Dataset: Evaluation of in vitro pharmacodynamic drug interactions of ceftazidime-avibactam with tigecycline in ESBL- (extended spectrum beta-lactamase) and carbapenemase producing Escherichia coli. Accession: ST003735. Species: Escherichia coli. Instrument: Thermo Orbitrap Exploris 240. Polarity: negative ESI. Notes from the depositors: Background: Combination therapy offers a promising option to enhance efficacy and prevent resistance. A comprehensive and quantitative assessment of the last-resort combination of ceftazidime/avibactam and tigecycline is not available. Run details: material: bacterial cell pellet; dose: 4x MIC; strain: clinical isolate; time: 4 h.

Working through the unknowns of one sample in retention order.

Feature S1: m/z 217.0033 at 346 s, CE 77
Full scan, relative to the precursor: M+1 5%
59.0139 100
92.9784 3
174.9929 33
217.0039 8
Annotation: Ion formula probably C4H9O8S-. This ion alone may not settle the call.
Annotated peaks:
- 217.0039 C4H9O8S- precursor
- 174.9929 C2H7O7S- loss of C2H2O
- 59.0139 C2H3O2-

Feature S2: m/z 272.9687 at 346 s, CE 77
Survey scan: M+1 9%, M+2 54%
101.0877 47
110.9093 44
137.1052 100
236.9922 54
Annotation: Ion formula probably C7H9Cl2N2O3S-. What was isolated is the M+2 isotope of that ion.

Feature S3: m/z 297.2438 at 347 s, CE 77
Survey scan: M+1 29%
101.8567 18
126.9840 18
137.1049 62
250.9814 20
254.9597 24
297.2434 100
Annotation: Ion formula probably C18H33O3-. Much of the strong signal is not assigned to this ion.

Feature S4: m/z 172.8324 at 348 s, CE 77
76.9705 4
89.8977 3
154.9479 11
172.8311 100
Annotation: Likely inorganic or metal-containing ion. This scan alone may not settle the call.

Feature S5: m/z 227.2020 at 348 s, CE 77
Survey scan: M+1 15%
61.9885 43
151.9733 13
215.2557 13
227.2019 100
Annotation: The ion is C14H27O2-.

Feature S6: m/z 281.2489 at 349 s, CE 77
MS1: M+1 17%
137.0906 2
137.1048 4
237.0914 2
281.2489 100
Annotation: The ion is C18H33O2-.

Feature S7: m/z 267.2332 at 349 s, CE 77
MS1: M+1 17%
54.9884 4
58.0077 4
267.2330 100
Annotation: Ion formula probably C17H31O2-. This scan alone may not settle the call.

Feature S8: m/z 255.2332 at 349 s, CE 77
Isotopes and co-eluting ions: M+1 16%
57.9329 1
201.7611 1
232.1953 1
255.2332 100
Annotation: The ion is C16H31O2-.

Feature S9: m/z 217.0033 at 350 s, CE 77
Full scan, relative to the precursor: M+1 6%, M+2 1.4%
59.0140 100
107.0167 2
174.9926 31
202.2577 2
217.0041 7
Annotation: Ion formula probably C4H9O8S-. This ion alone may not settle the call.
Annotated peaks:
- 217.0041 C4H9O8S- precursor
- 174.9926 C2H7O7S- loss of C2H2O
- 59.0140 C2H3O2-

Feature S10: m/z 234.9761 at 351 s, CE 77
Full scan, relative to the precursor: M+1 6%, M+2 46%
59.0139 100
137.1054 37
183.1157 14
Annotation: Likely inorganic or metal-containing ion. This scan alone may not settle the call.

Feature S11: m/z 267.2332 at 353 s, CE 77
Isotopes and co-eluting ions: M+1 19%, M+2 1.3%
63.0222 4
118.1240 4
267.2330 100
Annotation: Ion formula probably C17H31O2-. This scan alone may not settle the call.

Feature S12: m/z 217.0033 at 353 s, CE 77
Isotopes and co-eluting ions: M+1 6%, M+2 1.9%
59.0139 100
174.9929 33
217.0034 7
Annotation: C4H9O8S-; most likely C3H8O6S as [M+HCOO]-. No structure assigned. This ion alone may not settle the call.
Annotated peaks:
- 217.0034 C4H9O8S- precursor
- 174.9929 C2H7O7S- loss of C2H2O
- 59.0139 C2H3O2-

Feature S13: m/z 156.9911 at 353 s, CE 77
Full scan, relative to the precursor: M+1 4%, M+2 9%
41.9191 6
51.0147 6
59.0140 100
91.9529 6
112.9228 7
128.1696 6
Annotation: Precursor loses H3PO4 to 59.0140. Formula: undetermined. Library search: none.

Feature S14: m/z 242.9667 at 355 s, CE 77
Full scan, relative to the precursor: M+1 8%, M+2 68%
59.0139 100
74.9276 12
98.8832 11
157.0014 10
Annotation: Ion formula probably C9H8BrO3-. This scan alone may not settle the call.
Annotated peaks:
- 59.0139 C2H3O2-

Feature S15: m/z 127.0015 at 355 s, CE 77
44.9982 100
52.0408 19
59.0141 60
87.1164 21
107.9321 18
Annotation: Reads as salt cluster ion (C3H4O4Na-).

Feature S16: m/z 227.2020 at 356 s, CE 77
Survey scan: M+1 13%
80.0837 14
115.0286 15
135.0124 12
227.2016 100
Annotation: The ion is C14H27O2-.
